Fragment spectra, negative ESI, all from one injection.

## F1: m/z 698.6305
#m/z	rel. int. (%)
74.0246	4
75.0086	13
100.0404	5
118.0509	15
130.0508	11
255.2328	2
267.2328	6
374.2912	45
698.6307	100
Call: Ion formula probably C42H84NO6-. Class: Sphingolipids.
Peaks: 698.6307 = C42H84NO6- (precursor) | 374.2912 = C20H40NO5- | 267.2328 = C17H31O2- | 255.2328 = C16H31O2- | 130.0508 = C5H8NO3- | 118.0509 = C4H8NO3- | 100.0404 = C4H6NO2- | 75.0086 = C2H3O3- | 74.0246 = C2H4NO2-

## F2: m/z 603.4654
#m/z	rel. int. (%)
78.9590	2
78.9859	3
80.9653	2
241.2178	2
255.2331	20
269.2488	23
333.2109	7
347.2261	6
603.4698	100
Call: Ranked ion formulas (unconfirmed): C34H67O6S- 0.34.

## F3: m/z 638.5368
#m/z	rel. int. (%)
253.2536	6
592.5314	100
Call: The ion is C38H72NO6-.
Peaks: 592.5314 = C37H70NO4- (CH2O2 lost) | 253.2536 = C17H33O-

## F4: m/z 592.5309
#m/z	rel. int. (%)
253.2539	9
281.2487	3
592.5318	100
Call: Probably Cer 37:2;O3, C37H71NO4, as [M-H]-. This ion alone may not settle the call.
Peaks: 592.5318 = C37H70NO4- (precursor) | 281.2487 = C18H33O2- | 253.2539 = C17H33O-

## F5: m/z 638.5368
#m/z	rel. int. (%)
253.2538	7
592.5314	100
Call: The ion is C38H72NO6-.
Peaks: 592.5314 = C37H70NO4- (CH2O2 lost) | 253.2538 = C17H33O-

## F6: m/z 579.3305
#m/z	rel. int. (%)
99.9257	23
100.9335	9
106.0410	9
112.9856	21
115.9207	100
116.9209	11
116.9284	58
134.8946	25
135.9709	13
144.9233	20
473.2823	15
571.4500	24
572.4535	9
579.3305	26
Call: The ion is C28H52O10P-. A better scan would help confirm this. Much of the strong signal is not assigned to this ion.

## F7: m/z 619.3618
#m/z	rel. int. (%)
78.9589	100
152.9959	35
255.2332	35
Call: Tentatively the lipid PA 28:2;O2 (C31H57O10P, [M-H]-).
Peaks: 255.2332 = C16H31O2- | 152.9959 = C3H6O5P- | 78.9589 = O3P-

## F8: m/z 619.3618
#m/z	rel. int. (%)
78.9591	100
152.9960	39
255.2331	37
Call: Tentatively the lipid PA 28:2;O2 (C31H57O10P, [M-H]-).
Peaks: 255.2331 = C16H31O2- | 152.9960 = C3H6O5P- | 78.9591 = O3P-

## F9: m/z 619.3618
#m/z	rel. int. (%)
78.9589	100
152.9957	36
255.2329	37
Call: Tentatively the lipid PA 28:2;O2 (C31H57O10P, [M-H]-).
Peaks: 255.2329 = C16H31O2- | 152.9957 = C3H6O5P- | 78.9589 = O3P-

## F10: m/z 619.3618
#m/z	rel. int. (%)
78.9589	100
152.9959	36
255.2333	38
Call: Tentatively the lipid PA 28:2;O2 (C31H57O10P, [M-H]-).
Peaks: 255.2333 = C16H31O2- | 152.9959 = C3H6O5P- | 78.9589 = O3P-

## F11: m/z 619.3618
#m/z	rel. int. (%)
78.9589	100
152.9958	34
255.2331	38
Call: Tentatively the lipid PA 28:2;O2 (C31H57O10P, [M-H]-).
Peaks: 255.2331 = C16H31O2- | 152.9958 = C3H6O5P- | 78.9589 = O3P-

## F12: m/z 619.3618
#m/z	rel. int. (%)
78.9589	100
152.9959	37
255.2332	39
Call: Tentatively the lipid PA 28:2;O2 (C31H57O10P, [M-H]-).
Peaks: 255.2332 = C16H31O2- | 152.9959 = C3H6O5P- | 78.9589 = O3P-

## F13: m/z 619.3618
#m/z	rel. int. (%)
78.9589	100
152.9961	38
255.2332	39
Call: Tentatively the lipid PA 28:2;O2 (C31H57O10P, [M-H]-).
Peaks: 255.2332 = C16H31O2- | 152.9961 = C3H6O5P- | 78.9589 = O3P-

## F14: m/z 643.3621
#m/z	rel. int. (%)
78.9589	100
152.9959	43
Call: Ion formula probably C33H56O10P-.
Peaks: 152.9959 = C3H6O5P- | 78.9589 = O3P-

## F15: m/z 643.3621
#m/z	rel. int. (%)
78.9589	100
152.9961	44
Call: Ion formula probably C33H56O10P-.
Peaks: 152.9961 = C3H6O5P- | 78.9589 = O3P-

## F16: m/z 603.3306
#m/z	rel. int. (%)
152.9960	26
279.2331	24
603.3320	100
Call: Ion formula probably C30H52O10P-.
Peaks: 603.3320 = C30H52O10P- (precursor) | 279.2331 = C18H31O2- | 152.9960 = C3H6O5P-

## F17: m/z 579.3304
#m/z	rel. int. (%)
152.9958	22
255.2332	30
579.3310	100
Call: Tentatively the lipid PA 25:1;O2 (C28H53O10P, [M-H]-).
Peaks: 579.3310 = C28H52O10P- (precursor) | 255.2332 = C16H31O2- | 152.9958 = C3H6O5P-

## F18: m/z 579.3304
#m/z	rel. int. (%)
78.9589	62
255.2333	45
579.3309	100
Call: Probably PA 25:1;O2, C28H53O10P, as [M-H]-.
Peaks: 579.3309 = C28H52O10P- (precursor) | 255.2333 = C16H31O2- | 78.9589 = O3P-

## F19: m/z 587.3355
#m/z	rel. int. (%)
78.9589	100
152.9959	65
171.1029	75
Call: Tentatively the lipid PA 27:3;O (C30H53O9P, [M-H]-). A better scan would help confirm this.
Peaks: 171.1029 = C9H15O3- | 152.9959 = C3H6O5P- | 78.9589 = O3P-

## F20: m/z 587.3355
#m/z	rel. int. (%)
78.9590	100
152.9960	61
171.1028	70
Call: Tentatively the lipid PA 27:3;O (C30H53O9P, [M-H]-). A better scan would help confirm this.
Peaks: 171.1028 = C9H15O3- | 152.9960 = C3H6O5P- | 78.9590 = O3P-

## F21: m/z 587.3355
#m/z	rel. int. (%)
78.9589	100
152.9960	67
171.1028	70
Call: Tentatively the lipid PA 27:3;O (C30H53O9P, [M-H]-). A better scan would help confirm this.
Peaks: 171.1028 = C9H15O3- | 152.9960 = C3H6O5P- | 78.9589 = O3P-

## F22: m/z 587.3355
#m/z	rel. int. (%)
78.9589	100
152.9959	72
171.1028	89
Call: Tentatively the lipid PA 27:3;O (C30H53O9P, [M-H]-). A better scan would help confirm this.
Peaks: 171.1028 = C9H15O3- | 152.9959 = C3H6O5P- | 78.9589 = O3P-

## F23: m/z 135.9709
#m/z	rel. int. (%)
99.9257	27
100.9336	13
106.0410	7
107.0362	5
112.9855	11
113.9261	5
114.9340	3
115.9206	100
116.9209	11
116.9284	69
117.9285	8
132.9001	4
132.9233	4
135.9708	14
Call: Reads as inorganic or metal-containing ion.

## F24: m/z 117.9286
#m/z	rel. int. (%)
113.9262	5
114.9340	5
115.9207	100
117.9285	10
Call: Reads as inorganic or metal-containing ion.

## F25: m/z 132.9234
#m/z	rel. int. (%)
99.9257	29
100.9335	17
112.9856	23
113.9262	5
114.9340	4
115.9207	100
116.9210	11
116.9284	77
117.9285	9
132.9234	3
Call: Reads as inorganic or metal-containing ion.

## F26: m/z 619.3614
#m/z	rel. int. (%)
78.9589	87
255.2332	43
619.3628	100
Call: Tentatively the lipid PA 28:2;O2 (C31H57O10P, [M-H]-).
Peaks: 619.3628 = C31H56O10P- (precursor) | 255.2332 = C16H31O2- | 78.9589 = O3P-

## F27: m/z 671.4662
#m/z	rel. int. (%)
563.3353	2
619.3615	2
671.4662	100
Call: The ion is C37H68O8P-. A better scan would help confirm this.

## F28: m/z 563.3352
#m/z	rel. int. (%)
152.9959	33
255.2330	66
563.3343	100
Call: Ion formula probably C28H52O9P-.
Peaks: 563.3343 = C28H52O9P- (precursor) | 255.2330 = C16H31O2- | 152.9959 = C3H6O5P-

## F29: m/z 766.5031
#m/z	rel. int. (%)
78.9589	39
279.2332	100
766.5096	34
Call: Tentatively the lipid PS O-36:5 (C42H74NO9P, [M-H]-).
Peaks: 766.5096 = C42H73NO9P- (precursor) | 279.2332 = C18H31O2- | 78.9589 = O3P-
